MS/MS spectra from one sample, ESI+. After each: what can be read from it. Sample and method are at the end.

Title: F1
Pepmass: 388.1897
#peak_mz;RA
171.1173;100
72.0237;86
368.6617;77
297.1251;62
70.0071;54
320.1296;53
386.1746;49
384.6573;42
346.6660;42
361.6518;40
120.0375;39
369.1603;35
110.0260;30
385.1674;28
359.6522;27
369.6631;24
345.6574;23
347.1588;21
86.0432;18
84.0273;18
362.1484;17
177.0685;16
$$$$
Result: Precursor loses C3H9NO2 to 297.1251. RT 206 s.

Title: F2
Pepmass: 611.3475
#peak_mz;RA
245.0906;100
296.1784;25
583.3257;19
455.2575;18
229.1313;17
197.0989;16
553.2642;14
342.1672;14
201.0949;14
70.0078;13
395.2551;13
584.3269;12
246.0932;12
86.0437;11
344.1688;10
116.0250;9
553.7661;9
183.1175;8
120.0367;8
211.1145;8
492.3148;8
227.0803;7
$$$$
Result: Unknown. RT 211 s.

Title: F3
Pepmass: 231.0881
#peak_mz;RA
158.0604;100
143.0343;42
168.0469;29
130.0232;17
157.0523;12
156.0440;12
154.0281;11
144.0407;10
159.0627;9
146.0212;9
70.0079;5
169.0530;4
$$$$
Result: Candidate ion formulas, none certain: C11H11N4O2+ 0.92. Assuming C11H11N4O2+: fragments: 158.0604 C10H8NO+, 156.0440 C10H6NO+. RT 108 s.

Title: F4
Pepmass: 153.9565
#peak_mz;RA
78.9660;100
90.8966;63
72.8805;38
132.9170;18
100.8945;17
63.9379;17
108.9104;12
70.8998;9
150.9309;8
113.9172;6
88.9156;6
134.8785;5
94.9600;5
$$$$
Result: Reads as inorganic or metal-containing ion. Estimated probability 0.80. RT 596 s.

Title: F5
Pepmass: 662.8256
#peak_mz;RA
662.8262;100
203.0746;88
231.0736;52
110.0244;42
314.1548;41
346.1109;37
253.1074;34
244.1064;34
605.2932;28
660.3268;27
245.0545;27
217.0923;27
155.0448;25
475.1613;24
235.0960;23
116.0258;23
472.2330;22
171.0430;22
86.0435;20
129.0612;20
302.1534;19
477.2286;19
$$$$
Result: No annotation. RT 163 s.

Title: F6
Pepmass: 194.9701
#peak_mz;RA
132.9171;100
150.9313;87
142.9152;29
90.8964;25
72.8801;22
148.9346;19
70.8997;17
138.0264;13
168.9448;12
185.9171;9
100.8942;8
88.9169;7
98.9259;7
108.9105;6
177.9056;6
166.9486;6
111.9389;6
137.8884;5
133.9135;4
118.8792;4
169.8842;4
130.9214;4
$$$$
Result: Reads as inorganic or metal-containing ion. Estimated probability 0.80. RT 585 s.

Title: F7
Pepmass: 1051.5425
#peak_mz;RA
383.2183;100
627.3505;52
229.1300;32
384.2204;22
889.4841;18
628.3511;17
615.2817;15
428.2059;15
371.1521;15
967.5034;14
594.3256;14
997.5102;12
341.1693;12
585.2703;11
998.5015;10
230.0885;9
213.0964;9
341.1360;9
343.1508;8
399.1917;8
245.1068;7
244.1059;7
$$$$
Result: Precursor loses 3 H2O to 997.5102, C6H10O5 to 889.4841. RT 204 s.

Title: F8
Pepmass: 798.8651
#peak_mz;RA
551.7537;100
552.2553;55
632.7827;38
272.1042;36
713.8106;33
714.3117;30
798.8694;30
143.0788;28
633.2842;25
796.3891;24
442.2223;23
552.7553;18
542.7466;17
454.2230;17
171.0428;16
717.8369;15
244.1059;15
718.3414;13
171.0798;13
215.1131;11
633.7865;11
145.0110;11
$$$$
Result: Not annotated. RT 144 s.

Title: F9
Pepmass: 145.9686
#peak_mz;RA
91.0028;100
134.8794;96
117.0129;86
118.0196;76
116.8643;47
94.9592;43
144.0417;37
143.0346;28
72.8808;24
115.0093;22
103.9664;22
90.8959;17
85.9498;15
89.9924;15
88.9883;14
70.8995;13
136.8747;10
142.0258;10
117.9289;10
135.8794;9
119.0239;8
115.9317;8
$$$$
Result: Reads as inorganic or metal-containing ion. A better scan would help confirm this. Estimated probability 0.78. RT 56 s.

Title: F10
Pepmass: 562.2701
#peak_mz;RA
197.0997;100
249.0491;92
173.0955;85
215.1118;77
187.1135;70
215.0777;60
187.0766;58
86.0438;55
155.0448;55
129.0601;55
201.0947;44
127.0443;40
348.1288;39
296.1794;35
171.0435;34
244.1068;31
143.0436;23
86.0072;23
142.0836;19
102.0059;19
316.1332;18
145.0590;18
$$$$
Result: No confident match or formula. RT 132 s.

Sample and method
Organism: Bacteroides thetaiotaomicron
Acquired on: impact HD
Time: 48 h
Extract: 50% methanol-water
Setting: anaerobic
Treatment: no supplement (control)
Strain: VPI-5482
Medium: diluted BHI
Data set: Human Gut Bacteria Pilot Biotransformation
